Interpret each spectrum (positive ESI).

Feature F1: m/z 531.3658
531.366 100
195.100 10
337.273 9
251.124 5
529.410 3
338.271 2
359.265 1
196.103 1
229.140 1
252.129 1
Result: Best ion formula, uncertain: C30H52NaO6+. This ion alone may not settle the call. RT = 9.3 min.
Annotated peaks: 195.100: C9H16NaO3+ | 531.366: C30H52NaO6+ (precursor)

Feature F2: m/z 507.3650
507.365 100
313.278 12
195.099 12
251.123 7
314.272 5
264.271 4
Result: Ion formula C28H52NaO6+; adduct and structure open. This scan alone may not settle the call. RT = 9.6 min

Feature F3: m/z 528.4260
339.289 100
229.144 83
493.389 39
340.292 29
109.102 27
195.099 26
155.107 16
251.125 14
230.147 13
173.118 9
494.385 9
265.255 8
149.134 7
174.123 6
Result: Ion C30H58NO6+, likely [M+NH4]+ of C30H54O6; structure open. Likely class: Glycerolipids. RT = 9.7 min.
Annotated peaks: 109.102: C8H13+ | 155.107: C9H15O2+ | 173.118: C9H17O3+ | 229.144: C12H21O4+ | 339.289: C21H39O3+ | 493.389: C30H53O5+ (loss of H2O + NH3) | 494.385: C29H52NO5+ (loss of CH6O)

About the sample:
Source given for the study: food metagenome
Instrument: maXis
Preparation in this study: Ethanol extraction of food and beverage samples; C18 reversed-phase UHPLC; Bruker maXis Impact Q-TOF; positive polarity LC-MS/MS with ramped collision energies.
Run details: extract: ethanol; material: food and beverage; method: C18 RP-UHPLC, Bruker maXis Impact Q-TOF, positive mode LC-MS/MS
Dataset: Global Foodomics dataset 3500
Keywords: food
Accession: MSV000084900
